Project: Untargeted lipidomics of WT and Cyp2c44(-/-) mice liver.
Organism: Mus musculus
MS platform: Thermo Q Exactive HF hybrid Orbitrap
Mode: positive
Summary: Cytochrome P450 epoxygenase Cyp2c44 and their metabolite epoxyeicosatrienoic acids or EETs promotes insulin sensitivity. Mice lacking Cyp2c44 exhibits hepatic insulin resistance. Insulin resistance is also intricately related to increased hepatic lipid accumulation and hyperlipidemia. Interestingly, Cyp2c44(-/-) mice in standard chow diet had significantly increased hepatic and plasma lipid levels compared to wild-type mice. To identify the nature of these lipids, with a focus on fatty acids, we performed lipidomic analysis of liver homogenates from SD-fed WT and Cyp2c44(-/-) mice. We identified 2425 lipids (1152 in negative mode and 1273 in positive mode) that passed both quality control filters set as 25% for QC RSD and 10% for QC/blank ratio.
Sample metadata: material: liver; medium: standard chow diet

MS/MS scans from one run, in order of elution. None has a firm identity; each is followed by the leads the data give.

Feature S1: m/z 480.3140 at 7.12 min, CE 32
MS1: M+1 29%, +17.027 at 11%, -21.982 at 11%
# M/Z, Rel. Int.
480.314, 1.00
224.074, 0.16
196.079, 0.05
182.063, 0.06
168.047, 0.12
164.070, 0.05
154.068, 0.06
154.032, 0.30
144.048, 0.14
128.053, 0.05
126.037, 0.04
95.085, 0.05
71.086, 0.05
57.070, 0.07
Candidate ion formulas, none certain: C27H46NO4S+ (score 0.56, explains 96%). Under C27H46NO4S+: main product ions: 224.074 C11H14NO2S+, 196.079 C10H14NOS+, 182.063 C9H12NOS+, 168.047 C8H10NOS+, 164.070 C9H10NO2+, 154.068 C8H12NS+, 154.032 C7H8NOS+, 144.048 C6H10NOS+, 128.053 C6H10NS+, 126.037 C6H8NS+, 95.085 C7H11+, 71.086 C5H11+, 57.070 C4H9+. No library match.

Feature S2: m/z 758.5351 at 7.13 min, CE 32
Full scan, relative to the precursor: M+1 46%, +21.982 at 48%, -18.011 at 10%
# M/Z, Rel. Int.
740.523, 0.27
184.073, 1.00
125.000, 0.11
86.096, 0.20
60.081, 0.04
Ion formula probably C41H77NO9P+.
Peak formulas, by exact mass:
  60.081: C3H10N+
  86.096: C5H12N+
  125.000: C2H6O4P+
  184.073: C5H15NO4P+
  740.523: C41H75NO8P+ loss of H2O

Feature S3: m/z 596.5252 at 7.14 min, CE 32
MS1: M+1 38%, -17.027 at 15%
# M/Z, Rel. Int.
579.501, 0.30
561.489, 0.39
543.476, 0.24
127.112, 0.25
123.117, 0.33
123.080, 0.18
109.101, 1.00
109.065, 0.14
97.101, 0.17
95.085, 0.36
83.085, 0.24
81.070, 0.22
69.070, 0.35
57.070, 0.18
Ion formula probably C36H70NO5+. The call may need more than this one scan.
Peak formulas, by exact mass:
  57.070: C4H9+
  69.070: C5H9+
  81.070: C6H9+
  83.085: C6H11+
  95.085: C7H11+
  97.101: C7H13+
  109.065: C7H9O+
  109.101: C8H13+
  127.112: C8H15O+
  543.476: C36H63O3+ loss of 2 H2O + NH3
  561.489: C36H65O4+ loss of H2O + NH3
  579.501: C36H67O5+ loss of NH3

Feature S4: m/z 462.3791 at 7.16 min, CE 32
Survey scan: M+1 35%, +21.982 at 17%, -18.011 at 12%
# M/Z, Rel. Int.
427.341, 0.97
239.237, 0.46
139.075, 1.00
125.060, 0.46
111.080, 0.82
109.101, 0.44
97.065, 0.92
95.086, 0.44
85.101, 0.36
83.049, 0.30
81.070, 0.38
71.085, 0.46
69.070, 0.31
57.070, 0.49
Losses from the precursor: H2O + NH3 to 427.341. Candidate ion formulas, none certain: C25H52NO6+ (score 0.76, explains 100%). Under C25H52NO6+: fragments: 427.341 C25H47O5+, 239.237 C16H31O+, 139.075 C8H11O2+, 125.060 C7H9O2+, 111.080 C7H11O+, 109.101 C8H13+, 97.065 C6H9O+, 95.086 C7H11+, 85.101 C6H13+, 83.049 C5H7O+, 81.070 C6H9+, 71.085 C5H11+, 69.070 C5H9+, 57.070 C4H9+. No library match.

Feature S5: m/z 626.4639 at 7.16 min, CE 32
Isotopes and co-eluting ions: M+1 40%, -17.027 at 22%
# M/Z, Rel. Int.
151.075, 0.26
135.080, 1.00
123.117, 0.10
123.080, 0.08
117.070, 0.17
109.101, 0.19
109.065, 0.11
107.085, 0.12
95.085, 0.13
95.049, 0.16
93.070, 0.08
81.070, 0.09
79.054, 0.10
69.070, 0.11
Candidate ion formulas, none certain: C35H64NO8+ (score 0.57, explains 100%). Under C35H64NO8+: main product ions: 151.075 C9H11O2+, 135.080 C9H11O+, 117.070 C9H9+, 109.101 C8H13+, 109.065 C7H9O+, 107.085 C8H11+, 95.085 C7H11+, 95.049 C6H7O+, 93.070 C7H9+, 81.070 C6H9+, 79.054 C6H7+, 69.070 C5H9+. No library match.

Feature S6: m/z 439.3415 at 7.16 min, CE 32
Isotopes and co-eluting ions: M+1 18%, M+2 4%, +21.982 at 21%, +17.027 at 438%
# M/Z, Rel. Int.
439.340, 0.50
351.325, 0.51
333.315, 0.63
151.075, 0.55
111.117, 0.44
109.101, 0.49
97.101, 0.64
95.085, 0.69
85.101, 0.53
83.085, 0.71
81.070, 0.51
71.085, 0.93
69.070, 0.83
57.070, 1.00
Ion formula probably C26H47O5+. This ion alone may not settle the call.
Peak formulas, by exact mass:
  57.070: C4H9+
  69.070: C5H9+
  71.085: C5H11+
  81.070: C6H9+
  83.085: C6H11+
  85.101: C6H13+
  95.085: C7H11+
  97.101: C7H13+
  109.101: C8H13+
  111.117: C8H15+
  151.075: C9H11O2+
  333.315: C23H41O+
  351.325: C23H43O2+ loss of C3H4O3
  439.340: precursor

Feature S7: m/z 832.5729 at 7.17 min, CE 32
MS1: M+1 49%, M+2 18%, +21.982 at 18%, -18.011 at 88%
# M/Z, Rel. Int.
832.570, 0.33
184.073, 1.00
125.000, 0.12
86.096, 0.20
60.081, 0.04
Ion formula probably C44H83NO11P+. Class: Glycerophospholipids.
Peak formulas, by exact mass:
  60.081: C3H10N+
  86.096: C5H12N+
  125.000: C2H6O4P+
  184.073: C5H15NO4P+
  832.570: precursor

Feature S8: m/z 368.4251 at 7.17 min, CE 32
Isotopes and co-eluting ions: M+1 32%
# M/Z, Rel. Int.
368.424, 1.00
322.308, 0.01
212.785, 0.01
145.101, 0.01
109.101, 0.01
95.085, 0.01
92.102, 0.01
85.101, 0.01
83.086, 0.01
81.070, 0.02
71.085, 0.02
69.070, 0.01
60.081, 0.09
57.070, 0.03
[M]+ of C25H54N; probably docosyl(trimethyl)azanium, CCCCCCCCCCCCCCCCCCCCCC[N+](C)(C)C or a near isomer. Class: Organonitrogen compounds.
Candidates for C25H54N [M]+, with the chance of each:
  docosyl(trimethyl)azanium, CCCCCCCCCCCCCCCCCCCCCC[N+](C)(C)C (71%)
  other (29%)
Peak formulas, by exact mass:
  57.070: C4H9+
  60.081: C3H10N+
  69.070: C5H9+
  71.085: C5H11+
  83.086: C6H11+
  85.101: C6H13+
  368.424: precursor

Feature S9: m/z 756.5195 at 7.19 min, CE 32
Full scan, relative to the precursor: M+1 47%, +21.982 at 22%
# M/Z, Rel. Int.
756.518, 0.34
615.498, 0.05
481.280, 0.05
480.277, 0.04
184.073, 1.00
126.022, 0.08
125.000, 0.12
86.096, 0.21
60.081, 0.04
Ion formula probably C41H75NO9P+. This ion alone may not settle the call.
Peak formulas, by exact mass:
  60.081: C3H10N+
  86.096: C5H12N+
  125.000: C2H6O4P+
  184.073: C5H15NO4P+
  615.498: C39H67O5+
  756.518: precursor

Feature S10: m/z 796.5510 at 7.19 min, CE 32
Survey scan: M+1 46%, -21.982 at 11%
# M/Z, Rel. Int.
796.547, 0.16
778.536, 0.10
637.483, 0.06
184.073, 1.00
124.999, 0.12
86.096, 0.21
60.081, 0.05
Likely formula C44H78NO9P ([M+H]+, ion C44H79NO9P+). Class: Glycerophospholipids.
Peak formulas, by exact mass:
  60.081: C3H10N+
  86.096: C5H12N+
  124.999: C2H6O4P+
  184.073: C5H15NO4P+
  778.536: C44H77NO8P+ loss of H2O
  796.547: precursor

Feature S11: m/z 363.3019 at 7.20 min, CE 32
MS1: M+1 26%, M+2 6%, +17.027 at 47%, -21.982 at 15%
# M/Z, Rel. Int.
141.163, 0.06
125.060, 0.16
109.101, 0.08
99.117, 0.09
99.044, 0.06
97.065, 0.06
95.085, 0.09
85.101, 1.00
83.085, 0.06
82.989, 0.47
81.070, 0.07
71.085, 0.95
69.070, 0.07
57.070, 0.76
Fragments with one fitting formula: 141.163 C10H21+, 109.101 C8H13+, 99.117 C7H15+, 95.085 C7H11+, 85.101 C6H13+, 83.085 C6H11+, 81.070 C6H9+, 71.085 C5H11+, 69.070 C5H9+, 57.070 C4H9+. Candidate ion formulas, none certain: C22H39N2O2+ (score 0.11, explains 88%). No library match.

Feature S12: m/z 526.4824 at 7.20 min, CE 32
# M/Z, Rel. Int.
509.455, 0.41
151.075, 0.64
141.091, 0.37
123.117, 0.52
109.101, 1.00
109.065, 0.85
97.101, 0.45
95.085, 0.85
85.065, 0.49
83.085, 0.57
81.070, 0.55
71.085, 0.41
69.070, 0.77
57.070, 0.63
Likely formula C32H60O4 ([M+NH4]+, ion C32H64NO4+). The spectrum may be mixed.
Candidates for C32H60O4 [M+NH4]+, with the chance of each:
  [4,5-dimethyl-1-(6-oxooxan-2-yl)tricosan-2-yl] acetate, CCCCCCCCCCCCCCCCCCC(C)C(C)CC(CC1CCCC(=O)O1)OC(C)=O (10%)
  other (90%)
Peak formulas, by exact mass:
  57.070: C4H9+
  69.070: C5H9+
  71.085: C5H11+
  81.070: C6H9+
  83.085: C6H11+
  85.065: C5H9O+
  95.085: C7H11+
  97.101: C7H13+
  109.065: C7H9O+
  109.101: C8H13+
  141.091: C8H13O2+
  151.075: C9H11O2+
  509.455: C32H61O4+ loss of NH3

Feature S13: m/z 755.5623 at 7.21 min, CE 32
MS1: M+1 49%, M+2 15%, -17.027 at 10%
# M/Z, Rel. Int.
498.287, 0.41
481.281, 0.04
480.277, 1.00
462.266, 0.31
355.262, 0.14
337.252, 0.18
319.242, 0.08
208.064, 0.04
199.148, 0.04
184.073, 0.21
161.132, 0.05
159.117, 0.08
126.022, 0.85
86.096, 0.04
Fragments with one fitting formula: 161.132 C12H17+, 159.117 C12H15+. No confident formula. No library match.

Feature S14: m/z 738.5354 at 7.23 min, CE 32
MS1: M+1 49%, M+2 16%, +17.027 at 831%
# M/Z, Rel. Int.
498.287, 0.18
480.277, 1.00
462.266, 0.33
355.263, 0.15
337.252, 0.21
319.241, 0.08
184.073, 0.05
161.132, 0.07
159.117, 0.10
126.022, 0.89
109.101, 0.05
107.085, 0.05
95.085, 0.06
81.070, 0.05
Fragments with one fitting formula: 161.132 C12H17+, 159.117 C12H15+, 95.085 C7H11+, 81.070 C6H9+. No confident formula. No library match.

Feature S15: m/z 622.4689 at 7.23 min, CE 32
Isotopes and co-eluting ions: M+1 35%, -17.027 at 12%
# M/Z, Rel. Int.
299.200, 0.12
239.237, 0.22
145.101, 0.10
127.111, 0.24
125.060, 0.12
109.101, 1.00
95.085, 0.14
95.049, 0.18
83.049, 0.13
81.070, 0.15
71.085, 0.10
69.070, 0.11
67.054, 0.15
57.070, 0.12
Ion formula probably C36H64NO7+.
Peak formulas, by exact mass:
  57.070: C4H9+
  67.054: C5H7+
  69.070: C5H9+
  71.085: C5H11+
  81.070: C6H9+
  83.049: C5H7O+
  95.049: C6H7O+
  95.085: C7H11+
  109.101: C8H13+
  125.060: C7H9O2+
  127.111: C8H15O+
  145.101: C11H13+
  239.237: C16H31O+
  299.200: C20H27O2+

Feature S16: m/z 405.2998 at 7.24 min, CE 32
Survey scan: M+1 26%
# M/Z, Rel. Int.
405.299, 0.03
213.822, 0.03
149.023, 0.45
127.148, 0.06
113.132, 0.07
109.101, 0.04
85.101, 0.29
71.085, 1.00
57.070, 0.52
Likely formula C25H40O4 ([M+H]+, ion C25H41O4+). Class: Benzene and substituted derivatives.
Candidates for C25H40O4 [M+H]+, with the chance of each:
  1-O-heptyl 2-O-(8-methylnonyl) benzene-1,2-dicarboxylate, CCCCCCCOC(=O)c1ccccc1C(=O)OCCCCCCCC(C)C (20%)
  CC(C)CCCCCCCOC(=O)c1ccccc1C(=O)OCCCCC(C)C (in silico) (10%)
  CC(C)CCCCCCOC(=O)c1ccccc1C(=O)OCCCCCC(C)C (5%)
  CCCCCCCCCCOC(=O)c1ccccc1C(=O)OC(C(C)C)C(C)C (4%)
  other (61%)
Peak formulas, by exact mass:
  57.070: C4H9+
  71.085: C5H11+
  85.101: C6H13+
  113.132: C8H17+
  127.148: C9H19+
  149.023: C8H5O3+
  405.299: precursor

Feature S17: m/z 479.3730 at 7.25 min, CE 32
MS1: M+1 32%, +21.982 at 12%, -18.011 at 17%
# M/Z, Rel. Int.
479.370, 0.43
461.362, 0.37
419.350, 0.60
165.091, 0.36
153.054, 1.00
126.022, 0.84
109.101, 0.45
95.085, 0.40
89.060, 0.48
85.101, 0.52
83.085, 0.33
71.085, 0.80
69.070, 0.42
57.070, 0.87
Ion formula probably C29H51O5+.
Peak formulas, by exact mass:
  57.070: C4H9+
  69.070: C5H9+
  71.085: C5H11+
  83.085: C6H11+
  85.101: C6H13+
  95.085: C7H11+
  109.101: C8H13+
  153.054: C8H9O3+
  165.091: C10H13O2+
  419.350: C27H47O3+ loss of C2H4O2
  461.362: C29H49O4+ loss of H2O
  479.370: precursor

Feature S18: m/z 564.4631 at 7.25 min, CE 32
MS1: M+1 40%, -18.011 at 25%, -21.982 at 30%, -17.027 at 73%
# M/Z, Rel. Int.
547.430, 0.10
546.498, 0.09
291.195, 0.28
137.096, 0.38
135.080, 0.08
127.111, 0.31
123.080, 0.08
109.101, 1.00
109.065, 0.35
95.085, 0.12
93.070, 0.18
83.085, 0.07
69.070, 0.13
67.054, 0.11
Fragments with one fitting formula: 109.101 C8H13+, 95.085 C7H11+, 93.070 C7H9+, 83.085 C6H11+, 69.070 C5H9+, 67.054 C5H7+. No confident formula. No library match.

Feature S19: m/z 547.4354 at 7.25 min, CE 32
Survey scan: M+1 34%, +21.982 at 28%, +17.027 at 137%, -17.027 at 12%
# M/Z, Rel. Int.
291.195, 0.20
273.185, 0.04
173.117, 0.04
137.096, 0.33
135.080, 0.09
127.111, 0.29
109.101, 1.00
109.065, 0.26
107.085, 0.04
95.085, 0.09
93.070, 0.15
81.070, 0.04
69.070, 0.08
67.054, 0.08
Ion formula probably C34H59O5+.
Peak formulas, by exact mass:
  67.054: C5H7+
  69.070: C5H9+
  81.070: C6H9+
  93.070: C7H9+
  95.085: C7H11+
  109.065: C7H9O+
  109.101: C8H13+
  127.111: C8H15O+
  135.080: C9H11O+
  137.096: C9H13O+
  173.117: C9H17O3+
  291.195: C18H27O3+

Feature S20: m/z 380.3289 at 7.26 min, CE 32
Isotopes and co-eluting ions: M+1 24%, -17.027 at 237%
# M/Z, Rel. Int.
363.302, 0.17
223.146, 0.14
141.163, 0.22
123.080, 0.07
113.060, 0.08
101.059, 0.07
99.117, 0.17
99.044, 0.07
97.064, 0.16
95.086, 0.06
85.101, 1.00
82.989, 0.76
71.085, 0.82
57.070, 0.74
Losses from the precursor: NH3 to 363.302. Fragments with one fitting formula: 141.163 C10H21+, 99.117 C7H15+, 95.086 C7H11+, 85.101 C6H13+, 71.085 C5H11+, 57.070 C4H9+. Candidate ion formulas, none certain: C20H47NO3P+ (score 0.16, explains 97%). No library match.

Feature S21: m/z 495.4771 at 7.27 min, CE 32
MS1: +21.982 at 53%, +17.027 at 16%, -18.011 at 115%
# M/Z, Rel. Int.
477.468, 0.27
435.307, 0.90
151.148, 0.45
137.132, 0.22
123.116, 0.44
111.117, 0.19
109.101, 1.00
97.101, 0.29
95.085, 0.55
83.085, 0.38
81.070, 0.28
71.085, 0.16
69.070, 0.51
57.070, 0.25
Ion formula probably C32H63O3+. This ion alone may not settle the call.
Peak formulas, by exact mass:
  57.070: C4H9+
  69.070: C5H9+
  71.085: C5H11+
  81.070: C6H9+
  83.085: C6H11+
  95.085: C7H11+
  97.101: C7H13+
  109.101: C8H13+
  111.117: C8H15+
  137.132: C10H17+
  151.148: C11H19+
  477.468: C32H61O2+ loss of H2O

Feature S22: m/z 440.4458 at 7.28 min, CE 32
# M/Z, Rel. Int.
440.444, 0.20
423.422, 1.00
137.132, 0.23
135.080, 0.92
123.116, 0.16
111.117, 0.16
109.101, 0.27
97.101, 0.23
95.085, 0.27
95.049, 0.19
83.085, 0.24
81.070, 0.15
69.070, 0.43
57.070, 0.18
Composition C28H58NO2+; not identified further. The spectrum may be mixed.
Peak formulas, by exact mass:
  57.070: C4H9+
  69.070: C5H9+
  81.070: C6H9+
  83.085: C6H11+
  95.049: C6H7O+
  95.085: C7H11+
  97.101: C7H13+
  109.101: C8H13+
  111.117: C8H15+
  137.132: C10H17+
  440.444: precursor

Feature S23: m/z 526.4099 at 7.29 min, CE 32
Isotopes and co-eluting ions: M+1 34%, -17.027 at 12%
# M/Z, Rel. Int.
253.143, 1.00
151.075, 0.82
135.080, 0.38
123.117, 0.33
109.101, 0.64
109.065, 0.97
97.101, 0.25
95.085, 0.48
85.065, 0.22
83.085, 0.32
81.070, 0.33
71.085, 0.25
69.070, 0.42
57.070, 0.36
Likely formula C30H52O6 ([M+NH4]+, ion C30H56NO6+).
Peak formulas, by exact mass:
  57.070: C4H9+
  69.070: C5H9+
  71.085: C5H11+
  81.070: C6H9+
  83.085: C6H11+
  85.065: C5H9O+
  95.085: C7H11+
  97.101: C7H13+
  109.065: C7H9O+
  109.101: C8H13+
  135.080: C9H11O+
  151.075: C9H11O2+
  253.143: C14H21O4+

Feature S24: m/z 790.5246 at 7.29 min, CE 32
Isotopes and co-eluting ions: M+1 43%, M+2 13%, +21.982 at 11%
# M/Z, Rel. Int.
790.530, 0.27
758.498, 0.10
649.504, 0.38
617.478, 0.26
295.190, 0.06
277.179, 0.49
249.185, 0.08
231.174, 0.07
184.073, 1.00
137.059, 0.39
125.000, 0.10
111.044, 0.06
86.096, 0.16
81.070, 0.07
Ion formula probably C41H77NO11P+. Class: Glycerophospholipids.
Peak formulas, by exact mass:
  81.070: C6H9+
  86.096: C5H12N+
  111.044: C6H7O2+
  125.000: C2H6O4P+
  137.059: C8H9O2+
  184.073: C5H15NO4P+
  231.174: C16H23O+
  249.185: C16H25O2+
  277.179: C17H25O3+
  295.190: C17H27O4+
  617.478: C38H65O6+
  649.504: C39H69O7+
  758.498: C40H73NO10P+ loss of CH4O
  790.530: precursor

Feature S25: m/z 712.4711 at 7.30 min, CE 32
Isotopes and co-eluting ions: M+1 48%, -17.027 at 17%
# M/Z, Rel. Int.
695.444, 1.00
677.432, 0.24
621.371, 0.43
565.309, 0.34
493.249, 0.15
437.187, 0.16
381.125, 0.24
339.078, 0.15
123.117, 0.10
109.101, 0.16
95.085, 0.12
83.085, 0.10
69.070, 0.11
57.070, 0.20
Losses from the precursor: NH3 to 695.444, H2O + NH3 to 677.432. Fragments with one fitting formula: 109.101 C8H13+, 95.085 C7H11+, 83.085 C6H11+, 69.070 C5H9+, 57.070 C4H9+. No confident formula. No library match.

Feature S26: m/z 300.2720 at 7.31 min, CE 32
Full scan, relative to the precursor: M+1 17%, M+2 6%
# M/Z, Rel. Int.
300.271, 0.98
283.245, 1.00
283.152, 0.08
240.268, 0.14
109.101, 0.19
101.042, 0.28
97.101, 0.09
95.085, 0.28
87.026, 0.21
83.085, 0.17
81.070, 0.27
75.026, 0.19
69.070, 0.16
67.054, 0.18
Likely formula C18H37NS ([M+H]+, ion C18H38NS+).
Peak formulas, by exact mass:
  67.054: C5H7+
  69.070: C5H9+
  75.026: C3H7S+
  81.070: C6H9+
  83.085: C6H11+
  87.026: C4H7S+
  95.085: C7H11+
  97.101: C7H13+
  101.042: C5H9S+
  109.101: C8H13+
  240.268: C16H34N+ loss of C2H4S
  283.245: C18H35S+ loss of NH3
  300.271: precursor

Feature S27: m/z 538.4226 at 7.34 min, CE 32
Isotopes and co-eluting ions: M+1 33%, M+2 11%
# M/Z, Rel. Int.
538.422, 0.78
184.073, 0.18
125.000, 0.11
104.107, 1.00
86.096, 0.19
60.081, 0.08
Likely formula C28H60NO6P ([M+H]+, ion C28H61NO6P+). Class: Glycerophospholipids.
Peak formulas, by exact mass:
  60.081: C3H10N+
  86.096: C5H12N+
  104.107: C5H14NO+
  125.000: C2H6O4P+
  184.073: C5H15NO4P+
  538.422: precursor

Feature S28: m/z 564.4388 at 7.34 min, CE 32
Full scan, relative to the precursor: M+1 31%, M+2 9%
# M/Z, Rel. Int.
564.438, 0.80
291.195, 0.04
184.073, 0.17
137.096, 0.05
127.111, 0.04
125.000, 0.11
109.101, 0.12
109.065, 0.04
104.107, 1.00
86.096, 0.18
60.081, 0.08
Likely the lipid LPC O-22:1 (C30H62NO6P, [M+H]+).
Peak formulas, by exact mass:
  60.081: C3H10N+
  86.096: C5H12N+
  104.107: C5H14NO+
  109.065: C7H9O+
  109.101: C8H13+
  125.000: C2H6O4P+
  127.111: C8H15O+
  137.096: C9H13O+
  184.073: C5H15NO4P+
  564.438: precursor

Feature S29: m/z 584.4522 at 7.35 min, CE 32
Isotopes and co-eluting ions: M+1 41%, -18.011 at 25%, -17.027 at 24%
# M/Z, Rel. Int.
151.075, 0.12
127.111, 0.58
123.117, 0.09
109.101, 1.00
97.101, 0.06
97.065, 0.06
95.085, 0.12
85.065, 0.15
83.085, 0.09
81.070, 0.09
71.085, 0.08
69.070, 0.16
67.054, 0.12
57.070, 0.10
Ion formula probably C33H62NO7+.
Peak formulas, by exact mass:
  57.070: C4H9+
  67.054: C5H7+
  69.070: C5H9+
  71.085: C5H11+
  81.070: C6H9+
  83.085: C6H11+
  85.065: C5H9O+
  95.085: C7H11+
  97.065: C6H9O+
  97.101: C7H13+
  109.101: C8H13+
  127.111: C8H15O+
  151.075: C9H11O2+
